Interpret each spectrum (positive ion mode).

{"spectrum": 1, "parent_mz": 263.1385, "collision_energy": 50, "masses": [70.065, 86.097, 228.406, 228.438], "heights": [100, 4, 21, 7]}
Ion formula probably C14H19N2O3+. Possibly formed in the source. Confidence 0.61. tR 10.1 min.
Peaks:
  86.097 C5H12N+ loss of C9H7NO3
  70.065 C4H8N+ loss of C10H11NO3

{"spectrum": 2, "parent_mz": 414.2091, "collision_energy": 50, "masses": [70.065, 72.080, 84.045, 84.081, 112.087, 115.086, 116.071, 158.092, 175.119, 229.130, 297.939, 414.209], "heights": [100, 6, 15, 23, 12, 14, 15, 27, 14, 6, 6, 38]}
Ion formula probably C16H28N7O6+. Confidence 0.68. tR 10.1 min.
Structure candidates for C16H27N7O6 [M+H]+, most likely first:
  NC(=O)CCC(NC(=O)C1CCC(=O)N1)C(=O)NC(CCCN=C(N)N)C(=O)O (0.41)
  not listed (0.59)
Peaks:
  414.209 C16H28N7O6+ (precursor)
  229.130 C9H17N4O3+ loss of C7H11N3O3
  175.119 C6H15N4O2+
  158.092 C6H12N3O2+
  116.071 C5H10NO2+
  115.086 C5H11N2O+
  112.087 C5H10N3+
  84.081 C5H10N+
  84.045 C4H6NO+
  72.080 C4H10N+
  70.065 C4H8N+

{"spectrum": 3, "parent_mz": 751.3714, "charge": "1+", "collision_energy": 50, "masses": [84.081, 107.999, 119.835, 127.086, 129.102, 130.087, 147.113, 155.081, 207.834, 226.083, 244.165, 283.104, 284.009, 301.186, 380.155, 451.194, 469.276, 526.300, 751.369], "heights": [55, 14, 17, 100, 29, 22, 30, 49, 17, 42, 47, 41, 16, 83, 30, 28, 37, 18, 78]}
C32H51N10O11+; most likely C32H50N10O11 as [M+H]+. No structure assigned. Confidence 0.71. tR 10.1 min.
Peaks:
  751.369 C32H51N10O11+ (precursor)
  451.194 C19H27N6O7+
  301.186 C13H25N4O4+
  283.104 C11H15N4O5+
  244.165 C11H22N3O3+
  155.081 C7H11N2O2+
  147.113 C6H15N2O2+
  130.087 C6H12NO2+
  129.102 C6H13N2O+
  127.086 C6H11N2O+
  84.081 C5H10N+

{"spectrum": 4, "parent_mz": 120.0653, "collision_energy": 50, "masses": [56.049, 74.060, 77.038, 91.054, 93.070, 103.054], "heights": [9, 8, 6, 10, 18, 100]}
Ion formula C4H10NO3+; adduct and structure open. The spectrum may be mixed. tR 10.1 min.

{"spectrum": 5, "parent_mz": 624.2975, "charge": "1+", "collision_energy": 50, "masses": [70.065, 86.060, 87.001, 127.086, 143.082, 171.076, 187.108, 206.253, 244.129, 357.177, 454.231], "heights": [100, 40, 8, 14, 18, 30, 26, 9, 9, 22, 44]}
C27H42N7O10+; most likely C27H41N7O10 as [M+H]+. No structure assigned. Confidence 0.77. tR 10.1 min.
Peaks:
  357.177 C15H25N4O6+
  187.108 C8H15N2O3+
  171.076 C7H11N2O3+
  143.082 C6H11N2O2+
  127.086 C6H11N2O+
  86.060 C4H8NO+
  70.065 C4H8N+

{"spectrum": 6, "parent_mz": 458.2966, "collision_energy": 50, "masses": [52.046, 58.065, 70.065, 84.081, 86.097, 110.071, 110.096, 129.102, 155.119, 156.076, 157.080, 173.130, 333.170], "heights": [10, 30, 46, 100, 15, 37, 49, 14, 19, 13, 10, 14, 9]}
Ranked ion formulas (unconfirmed): C21H40N5O6+ (67% of fragment height). If right, neutral C21H39N5O6, [M+H]+. Assuming C21H40N5O6+: assigned ions: 156.076 C6H10N3O2+, 129.102 C6H13N2O+, 110.096 C7H12N+, 110.071 C5H8N3+, 86.097 C5H12N+, 84.081 C5H10N+, 70.065 C4H8N+, 58.065 C3H8N+. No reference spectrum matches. tR 10.1 min.

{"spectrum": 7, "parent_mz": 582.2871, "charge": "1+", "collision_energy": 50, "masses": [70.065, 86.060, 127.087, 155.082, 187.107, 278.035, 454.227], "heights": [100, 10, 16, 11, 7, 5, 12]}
Ion formula probably C25H40N7O9+. Confidence 0.57. tR 10.1 min.
Peaks:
  187.107 C8H15N2O3+
  155.082 C7H11N2O2+
  127.087 C6H11N2O+
  86.060 C4H8NO+
  70.065 C4H8N+

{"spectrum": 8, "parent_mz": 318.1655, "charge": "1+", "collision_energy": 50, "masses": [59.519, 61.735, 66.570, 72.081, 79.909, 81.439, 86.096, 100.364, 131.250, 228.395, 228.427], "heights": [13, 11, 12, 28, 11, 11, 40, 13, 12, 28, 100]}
Ion formula probably C13H24N3O6+. A better scan would help confirm this. Some main peaks are unassigned, so the spectrum may be mixed. tR 10.1 min.

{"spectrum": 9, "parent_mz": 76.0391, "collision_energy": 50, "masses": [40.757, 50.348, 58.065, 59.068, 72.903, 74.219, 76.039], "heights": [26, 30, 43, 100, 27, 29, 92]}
Ion formula probably C2H6NO2+. Some main peaks are unassigned, so the spectrum may be mixed. tR 10.1 min.

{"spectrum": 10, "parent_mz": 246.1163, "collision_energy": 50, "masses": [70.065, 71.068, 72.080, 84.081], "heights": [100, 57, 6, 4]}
Ion formula C10H17N2O5+; adduct and structure open. What was isolated is the M+1 isotope of that ion. Confidence 0.94. tR 10.1 min.

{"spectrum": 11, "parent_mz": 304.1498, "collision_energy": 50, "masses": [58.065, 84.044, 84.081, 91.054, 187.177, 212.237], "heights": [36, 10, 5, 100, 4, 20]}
C12H22N3O6+; most likely C12H21N3O6 as [M+H]+. No structure assigned. A better scan would help confirm this. Confidence 0.92. tR 10.2 min.
Peaks:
  91.054 C7H7+
  84.081 C5H10N+
  84.044 C4H6NO+
  58.065 C3H8N+

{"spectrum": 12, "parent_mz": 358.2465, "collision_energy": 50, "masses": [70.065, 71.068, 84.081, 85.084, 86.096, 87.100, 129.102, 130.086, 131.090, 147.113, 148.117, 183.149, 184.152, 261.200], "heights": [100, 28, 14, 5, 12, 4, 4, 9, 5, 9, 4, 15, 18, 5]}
Low-mass fragments fit 147.113 C6H15N2O2+, 130.086 C6H12NO2+, 86.096 C5H12N+, 84.081 C5H10N+, 70.065 C4H8N+. Commonly read as 70.065 (proline immonium), though other structures fit. Formula: undetermined. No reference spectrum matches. The spectrum may be mixed. tR 10.2 min.

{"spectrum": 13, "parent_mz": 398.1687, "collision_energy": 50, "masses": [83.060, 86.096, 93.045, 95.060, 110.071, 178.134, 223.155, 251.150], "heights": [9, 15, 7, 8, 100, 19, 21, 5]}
Low-mass fragments fit 110.071 C5H8N3+, 95.060 C5H7N2+, 93.045 C5H5N2+, 86.096 C5H12N+, 83.060 C4H7N2+. Commonly read as 110.071 (histidine immonium), though other structures fit. Formula: undetermined. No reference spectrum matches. The spectrum may be mixed. tR 10.2 min.

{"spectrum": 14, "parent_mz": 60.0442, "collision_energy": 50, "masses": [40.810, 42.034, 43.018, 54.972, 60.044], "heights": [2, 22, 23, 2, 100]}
Ion formula C2H6NO+; adduct and structure open. Possibly formed in the source. Confidence 0.99. tR 10.2 min.
Peaks:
  60.044 C2H6NO+ (precursor)
  43.018 C2H3O+ loss of NH3
  42.034 C2H4N+ loss of H2O

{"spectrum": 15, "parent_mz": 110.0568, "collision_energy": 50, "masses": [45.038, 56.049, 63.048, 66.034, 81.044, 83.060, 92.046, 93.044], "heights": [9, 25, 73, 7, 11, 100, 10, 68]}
Low-mass fragments fit 81.044 C4H5N2+, 66.034 C4H4N+, 56.049 C3H6N+. Formula: undetermined. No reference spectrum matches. The spectrum may be mixed. tR 10.2 min.

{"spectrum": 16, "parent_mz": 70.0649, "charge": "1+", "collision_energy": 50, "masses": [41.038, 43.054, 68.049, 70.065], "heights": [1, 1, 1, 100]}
Ion formula C4H8N+; adduct and structure open. Confidence 0.99. tR 10.2 min.
Peaks:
  70.065 C4H8N+ (precursor)
  43.054 C3H7+ loss of HCN
  41.038 C3H5+ loss of CH3N

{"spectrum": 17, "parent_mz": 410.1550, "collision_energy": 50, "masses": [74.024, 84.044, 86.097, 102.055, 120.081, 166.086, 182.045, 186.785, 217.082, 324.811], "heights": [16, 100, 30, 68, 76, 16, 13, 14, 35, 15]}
C18H24N3O8+; most likely C18H23N3O8 as [M+H]+. No structure assigned. Confidence 0.99. tR 10.2 min.
Structure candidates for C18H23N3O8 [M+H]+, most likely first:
  Asp-Glu-Phe, NC(CC(=O)O)C(=O)NC(CCC(=O)O)C(=O)NC(Cc1ccccc1)C(=O)O (0.30)
  Glu-Asp-Phe, NC(CCC(=O)O)C(=O)NC(CC(=O)O)C(=O)NC(Cc1ccccc1)C(=O)O (0.11)
  not listed (0.59)
Peaks:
  217.082 C8H13N2O5+ loss of C10H11NO3
  182.045 C8H8NO4+
  166.086 C9H12NO2+
  120.081 C8H10N+
  102.055 C4H8NO2+
  86.097 C5H12N+
  84.044 C4H6NO+
  74.024 C2H4NO2+

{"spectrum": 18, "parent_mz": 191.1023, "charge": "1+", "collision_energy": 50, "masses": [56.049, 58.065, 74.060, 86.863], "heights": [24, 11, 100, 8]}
Tentatively H-thr-ala-oh, CC(NC(=O)C(N)C(C)O)C(=O)O or a related isomer (C7H14N2O4, [M+H]+). Confidence 0.64. tR 10.2 min.
Structure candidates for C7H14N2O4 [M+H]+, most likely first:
  H-thr-ala-oh, CC(NC(=O)C(N)C(C)O)C(=O)O (0.64)
  not listed (0.36)
Peaks:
  74.060 C3H8NO+ loss of C4H7NO3
  58.065 C3H8N+ loss of C4H7NO4
  56.049 C3H6N+ loss of C4H9NO4

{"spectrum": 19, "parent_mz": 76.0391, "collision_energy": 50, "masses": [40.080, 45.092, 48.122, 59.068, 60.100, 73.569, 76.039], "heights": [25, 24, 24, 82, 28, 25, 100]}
Ion formula probably C2H6NO2+. A better scan would help confirm this. Some main peaks are unassigned, so the spectrum may be mixed. tR 10.2 min.

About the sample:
Sample origin: Escherichia coli
MS platform: Thermo Orbitrap Exploris 240
Sample: strain: clinical isolate; material: culture supernatant; time: 4 h; treatment: untreated growth control
Study: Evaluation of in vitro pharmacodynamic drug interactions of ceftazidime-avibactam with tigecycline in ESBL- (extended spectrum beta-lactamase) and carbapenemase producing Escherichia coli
